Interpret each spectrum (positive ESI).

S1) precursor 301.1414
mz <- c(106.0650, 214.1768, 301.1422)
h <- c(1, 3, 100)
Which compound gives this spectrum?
Best ion formula, uncertain: C16H22NaO4+. A better scan would help confirm this. RT 10.8 min. Energy setting: 30.

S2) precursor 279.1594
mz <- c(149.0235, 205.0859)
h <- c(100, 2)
assignment <- c("C8H5O3+ (loss of C8H18O)", NA)
What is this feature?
Tentatively Dibutyl phthalate, CCCCOC(=O)c1ccccc1C(=O)OCCCC or a related isomer (C16H22O4, [M+H]+). Likely class: Benzene and substituted derivatives. RT 10.8 min. Energy setting: 30.
Structure candidates for C16H22O4 [M+H]+, most likely first: Dibutyl phthalate, CCCCOC(=O)c1ccccc1C(=O)OCCCC (0.44) | Diisobutyl phthalate, CC(C)COC(=O)c1ccccc1C(=O)OCC(C)C (0.06) | Octyl hydrogen phthalate, CCCCCCCCOC(=O)c1ccccc1C(=O)O (0.05) | none of these (0.45)

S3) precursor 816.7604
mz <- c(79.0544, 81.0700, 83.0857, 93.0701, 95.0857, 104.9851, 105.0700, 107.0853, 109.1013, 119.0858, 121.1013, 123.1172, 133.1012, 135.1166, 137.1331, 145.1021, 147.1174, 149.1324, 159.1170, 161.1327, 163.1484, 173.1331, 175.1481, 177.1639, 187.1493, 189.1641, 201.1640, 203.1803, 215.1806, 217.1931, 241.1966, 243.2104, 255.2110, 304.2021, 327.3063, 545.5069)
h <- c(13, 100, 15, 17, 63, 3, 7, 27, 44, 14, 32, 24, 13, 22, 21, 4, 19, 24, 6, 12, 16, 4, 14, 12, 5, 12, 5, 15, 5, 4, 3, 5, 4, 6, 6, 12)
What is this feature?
By mass alone: 163.1484 C12H19+, 161.1327 C12H17+, 159.1170 C12H15+, 149.1324 C11H17+, 147.1174 C11H15+, 135.1166 C10H15+, 133.1012 C10H13+, 123.1172 C9H15+, 119.0858 C9H11+, 109.1013 C8H13+, 107.0853 C8H11+, 105.0700 C8H9+, 95.0857 C7H11+, 93.0701 C7H9+, 83.0857 C6H11+, 81.0700 C6H9+, 79.0544 C6H7+. RT 10.6 min. Energy setting: 30.

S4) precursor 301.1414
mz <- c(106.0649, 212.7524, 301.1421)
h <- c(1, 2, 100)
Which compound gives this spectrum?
Best ion formula, uncertain: C16H22NaO4+. A better scan would help confirm this. RT 10.6 min. Energy setting: 30.

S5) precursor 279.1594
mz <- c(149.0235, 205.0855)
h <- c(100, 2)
assignment <- c("C8H5O3+ (loss of C8H18O)", NA)
Annotation?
Tentatively Dibutyl phthalate, CCCCOC(=O)c1ccccc1C(=O)OCCCC or a related isomer (C16H22O4, [M+H]+). Likely class: Benzene and substituted derivatives. RT 10.6 min. Energy setting: 30.
Structure candidates for C16H22O4 [M+H]+, most likely first: Dibutyl phthalate, CCCCOC(=O)c1ccccc1C(=O)OCCCC (0.44) | Diisobutyl phthalate, CC(C)COC(=O)c1ccccc1C(=O)OCC(C)C (0.06) | Octyl hydrogen phthalate, CCCCCCCCOC(=O)c1ccccc1C(=O)O (0.05) | none of these (0.45)

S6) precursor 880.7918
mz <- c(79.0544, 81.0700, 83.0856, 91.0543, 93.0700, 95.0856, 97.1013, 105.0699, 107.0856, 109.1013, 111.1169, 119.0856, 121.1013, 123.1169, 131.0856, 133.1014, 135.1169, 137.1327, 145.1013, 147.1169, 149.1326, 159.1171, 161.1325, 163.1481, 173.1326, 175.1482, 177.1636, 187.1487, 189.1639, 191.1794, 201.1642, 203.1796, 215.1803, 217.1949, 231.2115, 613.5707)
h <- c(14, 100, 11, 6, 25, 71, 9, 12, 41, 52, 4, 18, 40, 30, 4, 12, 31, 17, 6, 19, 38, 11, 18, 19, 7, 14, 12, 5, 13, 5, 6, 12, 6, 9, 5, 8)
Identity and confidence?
By mass alone: 173.1326 C13H17+, 163.1481 C12H19+, 161.1325 C12H17+, 159.1171 C12H15+, 149.1326 C11H17+, 147.1169 C11H15+, 145.1013 C11H13+, 137.1327 C10H17+, 135.1169 C10H15+, 133.1014 C10H13+, 123.1169 C9H15+, 119.0856 C9H11+, 109.1013 C8H13+, 107.0856 C8H11+, 105.0699 C8H9+, 97.1013 C7H13+, 95.0856 C7H11+, 93.0700 C7H9+, 91.0543 C7H7+, 83.0856 C6H11+, 81.0700 C6H9+, 79.0544 C6H7+. RT 10.7 min. Energy setting: 30.

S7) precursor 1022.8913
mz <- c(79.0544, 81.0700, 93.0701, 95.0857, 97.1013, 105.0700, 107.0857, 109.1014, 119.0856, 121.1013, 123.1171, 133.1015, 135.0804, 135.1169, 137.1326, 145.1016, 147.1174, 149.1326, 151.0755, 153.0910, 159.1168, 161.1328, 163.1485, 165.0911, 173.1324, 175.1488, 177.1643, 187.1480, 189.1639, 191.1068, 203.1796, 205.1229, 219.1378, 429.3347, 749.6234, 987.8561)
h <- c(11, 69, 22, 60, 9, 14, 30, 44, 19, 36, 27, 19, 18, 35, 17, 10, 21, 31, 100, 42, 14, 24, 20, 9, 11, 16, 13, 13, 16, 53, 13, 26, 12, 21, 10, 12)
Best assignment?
Losses from the precursor: H2O + NH3 to 987.8561. By mass alone: 173.1324 C13H17+, 163.1485 C12H19+, 161.1328 C12H17+, 159.1168 C12H15+, 151.0755 C9H11O2+, 149.1326 C11H17+, 147.1174 C11H15+, 145.1016 C11H13+, 137.1326 C10H17+, 135.1169 C10H15+, 135.0804 C9H11O+, 133.1015 C10H13+, 123.1171 C9H15+, 119.0856 C9H11+, 109.1014 C8H13+, 107.0857 C8H11+, 105.0700 C8H9+, 97.1013 C7H13+, 95.0857 C7H11+, 93.0701 C7H9+, 81.0700 C6H9+, 79.0544 C6H7+. RT 10.7 min. Energy setting: 30.

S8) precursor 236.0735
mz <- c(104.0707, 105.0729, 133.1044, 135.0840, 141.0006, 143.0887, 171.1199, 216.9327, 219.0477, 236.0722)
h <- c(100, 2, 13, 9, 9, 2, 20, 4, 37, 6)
assignment <- c(NA, NA, NA, NA, "C6H5O2S+ (loss of C6H9N)", NA, NA, NA, "C12H11O2S+ (loss of NH3)", "C12H14NO2S+ precursor")
Best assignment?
Best ion formula, uncertain: C12H14NO2S+. This ion alone may not settle the call. RT 10.6 min. Energy setting: 30.

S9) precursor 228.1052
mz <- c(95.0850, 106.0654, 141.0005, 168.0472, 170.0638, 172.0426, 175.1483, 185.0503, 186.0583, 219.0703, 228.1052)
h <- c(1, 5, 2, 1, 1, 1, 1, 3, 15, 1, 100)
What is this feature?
Formula candidates: C11H18NO2S+ 0.76. Top candidate: [M+H]+ of C11H17NO2S. Assuming C11H18NO2S+: assigned ions: 186.0583 C8H12NO2S+, 172.0426 C7H10NO2S+, 170.0638 C8H12NOS+, 168.0472 C8H10NOS+, 141.0005 C6H5O2S+, 106.0654 C7H8N+, 95.0850 C7H11+. Losses from the precursor: C3H6 to 186.0583. RT 10.6 min. Energy setting: 30.

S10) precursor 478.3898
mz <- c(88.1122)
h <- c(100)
assignment <- c("C5H14N+")
Identity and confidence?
Best ion formula, uncertain: C29H52NO4+. Likely class: Steroids and steroid derivatives. RT 10.7 min. Energy setting: 30.

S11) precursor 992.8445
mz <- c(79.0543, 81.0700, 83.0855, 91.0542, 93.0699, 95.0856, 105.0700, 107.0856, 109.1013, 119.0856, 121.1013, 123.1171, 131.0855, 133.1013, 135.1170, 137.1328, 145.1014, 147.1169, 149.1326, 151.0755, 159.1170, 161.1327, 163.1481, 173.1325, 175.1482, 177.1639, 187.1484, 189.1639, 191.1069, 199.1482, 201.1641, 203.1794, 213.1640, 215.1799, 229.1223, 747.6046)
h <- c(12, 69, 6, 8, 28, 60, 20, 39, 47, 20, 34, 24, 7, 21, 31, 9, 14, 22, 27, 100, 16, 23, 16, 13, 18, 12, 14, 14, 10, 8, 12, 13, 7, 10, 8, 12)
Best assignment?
By mass alone: 173.1325 C13H17+, 163.1481 C12H19+, 161.1327 C12H17+, 159.1170 C12H15+, 151.0755 C9H11O2+, 149.1326 C11H17+, 147.1169 C11H15+, 145.1014 C11H13+, 137.1328 C10H17+, 135.1170 C10H15+, 133.1013 C10H13+, 131.0855 C10H11+, 123.1171 C9H15+, 119.0856 C9H11+, 109.1013 C8H13+, 107.0856 C8H11+, 105.0700 C8H9+, 95.0856 C7H11+, 93.0699 C7H9+, 91.0542 C7H7+, 83.0855 C6H11+, 81.0700 C6H9+, 79.0543 C6H7+. RT 10.8 min. Energy setting: 30.

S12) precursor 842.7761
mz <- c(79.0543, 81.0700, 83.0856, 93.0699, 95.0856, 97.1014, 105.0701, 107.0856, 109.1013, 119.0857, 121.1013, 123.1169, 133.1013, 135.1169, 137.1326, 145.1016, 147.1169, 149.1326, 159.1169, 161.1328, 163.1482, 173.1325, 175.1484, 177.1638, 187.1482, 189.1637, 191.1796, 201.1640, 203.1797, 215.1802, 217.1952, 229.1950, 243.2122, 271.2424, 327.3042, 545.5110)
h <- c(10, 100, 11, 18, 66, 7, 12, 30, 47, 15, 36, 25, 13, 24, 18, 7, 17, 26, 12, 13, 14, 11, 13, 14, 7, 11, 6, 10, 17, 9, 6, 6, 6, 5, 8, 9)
assignment <- c("C6H7+", "C6H9+", "C6H11+", "C7H9+", "C7H11+", "C7H13+", "C8H9+", "C8H11+", "C8H13+", "C9H11+", NA, "C9H15+", "C10H13+", "C10H15+", "C10H17+", "C11H13+", "C11H15+", "C11H17+", "C12H15+", "C12H17+", "C12H19+", "C13H17+", "C13H19+", "C13H21+", "C14H19+", "C14H21+", "C14H23+", "C15H21+", "C15H23+", "C16H23+", "C16H25+", "C17H25+", NA, "C20H31+", "C24H39+", NA)
What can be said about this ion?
Best ion formula, uncertain: C58H100NO2+. RT 10.7 min. Energy setting: 30.

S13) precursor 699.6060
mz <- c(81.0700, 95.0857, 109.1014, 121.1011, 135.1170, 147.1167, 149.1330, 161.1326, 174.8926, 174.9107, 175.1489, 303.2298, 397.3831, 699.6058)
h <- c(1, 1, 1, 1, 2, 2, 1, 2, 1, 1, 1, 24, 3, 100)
assignment <- c(NA, "C7H11+", "C8H13+", NA, "C10H15+", "C11H15+", NA, "C12H17+", NA, NA, NA, "C18H32NaO2+", "C29H49+", "C47H80NaO2+ precursor")
Identity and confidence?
[M+Na]+ of C47H80O2; probably SE 29:1/18:2, CCCCCC=CCC=CCCCCCCCC(=O)OC1CCC2(C)C(=CCC3C2CCC2(C)C(C(C)CCC(CC)C(C)C)CCC32)C1 or a near isomer. Likely class: Steroids and steroid derivatives. RT 10.7 min. Energy setting: 30.
Structure candidates for C47H80O2 [M+Na]+, most likely first: SE 29:1/18:2, CCCCCC=CCC=CCCCCCCCC(=O)OC1CCC2(C)C(=CCC3C2CCC2(C)C(C(C)CCC(CC)C(C)C)CCC32)C1 (0.80) | none of these (0.20)

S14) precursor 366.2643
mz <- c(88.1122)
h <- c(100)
assignment <- c("C5H14N+")
Identity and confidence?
Best ion formula, uncertain: C21H36NO4+. RT 10.7 min. Energy setting: 30.

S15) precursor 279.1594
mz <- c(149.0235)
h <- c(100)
assignment <- c("C8H5O3+ (loss of C8H18O)")
What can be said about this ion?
Tentatively Dibutyl phthalate, CCCCOC(=O)c1ccccc1C(=O)OCCCC or a related isomer (C16H22O4, [M+H]+). Likely class: Benzene and substituted derivatives. RT 10.7 min. Energy setting: 30.
Structure candidates for C16H22O4 [M+H]+, most likely first: Dibutyl phthalate, CCCCOC(=O)c1ccccc1C(=O)OCCCC (0.44) | Diisobutyl phthalate, CC(C)COC(=O)c1ccccc1C(=O)OCC(C)C (0.05) | Octyl hydrogen phthalate, CCCCCCCCOC(=O)c1ccccc1C(=O)O (0.05) | none of these (0.46)

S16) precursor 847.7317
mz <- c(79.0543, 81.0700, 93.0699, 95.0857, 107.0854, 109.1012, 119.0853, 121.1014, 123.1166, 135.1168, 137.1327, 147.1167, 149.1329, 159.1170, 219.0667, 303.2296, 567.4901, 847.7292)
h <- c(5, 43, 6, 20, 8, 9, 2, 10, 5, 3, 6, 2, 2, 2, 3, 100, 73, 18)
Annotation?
By mass alone: 137.1327 C10H17+, 109.1012 C8H13+, 107.0854 C8H11+, 95.0857 C7H11+, 93.0699 C7H9+, 81.0700 C6H9+, 79.0543 C6H7+. RT 10.7 min. Energy setting: 30.

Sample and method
Organism or sample type: Arabidopsis thaliana
Instrument: Thermo Q Exactive HF hybrid Orbitrap
Sample: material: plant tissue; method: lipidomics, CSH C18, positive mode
Project: Arabidopsis Nit1 knockout metabolomics
